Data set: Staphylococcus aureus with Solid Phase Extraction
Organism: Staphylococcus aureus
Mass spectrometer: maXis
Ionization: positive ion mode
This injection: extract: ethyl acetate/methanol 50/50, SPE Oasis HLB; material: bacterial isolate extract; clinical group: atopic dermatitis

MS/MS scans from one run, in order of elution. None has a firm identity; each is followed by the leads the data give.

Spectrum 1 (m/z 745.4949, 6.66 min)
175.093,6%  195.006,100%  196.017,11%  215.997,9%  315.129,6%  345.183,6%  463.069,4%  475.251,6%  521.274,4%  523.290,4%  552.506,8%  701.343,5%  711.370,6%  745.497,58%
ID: C38H75NaO10P+; most likely C38H75O10P as [M+Na]+. No structure assigned. Estimated probability 0.80.

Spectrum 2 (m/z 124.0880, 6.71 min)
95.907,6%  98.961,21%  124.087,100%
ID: Ion formula probably C6H10N3+. A better scan would help confirm this.

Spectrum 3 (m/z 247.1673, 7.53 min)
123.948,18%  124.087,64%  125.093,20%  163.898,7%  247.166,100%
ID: Composition C12H19N6+; not identified further. A better scan would help confirm this. Estimated probability 0.93.
Fragment ions: m/z 247.166 precursor; m/z 124.087 C6H10N3+

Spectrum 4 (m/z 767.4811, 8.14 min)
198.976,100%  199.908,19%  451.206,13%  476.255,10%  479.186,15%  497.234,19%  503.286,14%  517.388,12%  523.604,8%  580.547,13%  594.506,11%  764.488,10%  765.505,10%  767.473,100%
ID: Ion formula probably C40H73NaO10P+.

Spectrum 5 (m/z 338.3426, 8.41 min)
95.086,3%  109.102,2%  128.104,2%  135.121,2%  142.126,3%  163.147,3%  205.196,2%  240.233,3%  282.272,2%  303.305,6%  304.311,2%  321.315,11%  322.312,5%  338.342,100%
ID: Likely the lipid FA 22:1 amide (C22H43NO, [M+H]+). Estimated probability 0.78.
Fragment ions: m/z 338.342 precursor; m/z 322.312 C21H40NO+; m/z 321.315 C22H41O+; m/z 303.305 C22H39+; m/z 240.233 C15H30NO+; m/z 163.147 C12H19+; m/z 109.102 C8H13+; m/z 95.086 C7H11+

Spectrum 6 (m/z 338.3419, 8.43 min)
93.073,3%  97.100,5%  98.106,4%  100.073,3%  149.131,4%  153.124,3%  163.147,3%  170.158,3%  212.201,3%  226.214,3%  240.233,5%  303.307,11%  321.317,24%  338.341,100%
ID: Likely the lipid FA 22:1 amide (C22H43NO, [M+H]+). Estimated probability 0.75.
Fragment ions: m/z 338.341 precursor; m/z 321.317 C22H41O+; m/z 303.307 C22H39+; m/z 240.233 C15H30NO+; m/z 226.214 C14H28NO+; m/z 212.201 C13H26NO+; m/z 163.147 C12H19+; m/z 149.131 C11H17+; m/z 97.100 C7H13+

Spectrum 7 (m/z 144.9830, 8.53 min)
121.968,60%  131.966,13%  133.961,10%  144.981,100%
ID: Composition C5H2N2NaS+; not identified further. A better scan would help confirm this.

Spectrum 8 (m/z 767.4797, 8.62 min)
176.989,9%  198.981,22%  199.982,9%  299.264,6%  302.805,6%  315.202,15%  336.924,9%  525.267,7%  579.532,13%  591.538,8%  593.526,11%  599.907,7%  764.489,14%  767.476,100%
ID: Ion formula probably C40H73NaO10P+. A better scan would help confirm this.

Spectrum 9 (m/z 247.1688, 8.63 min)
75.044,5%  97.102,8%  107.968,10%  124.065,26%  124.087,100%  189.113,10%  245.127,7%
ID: Ion formula probably C16H23O2+. A better scan would help confirm this. Estimated probability 0.83.
Fragment ions: m/z 97.102 C7H13+; m/z 75.044 C3H7O2+

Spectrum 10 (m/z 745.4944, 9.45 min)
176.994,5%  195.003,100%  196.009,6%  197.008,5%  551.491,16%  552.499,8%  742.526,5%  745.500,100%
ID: C38H75NaO10P+; most likely C38H75O10P as [M+Na]+. No structure assigned. Estimated probability 0.88.
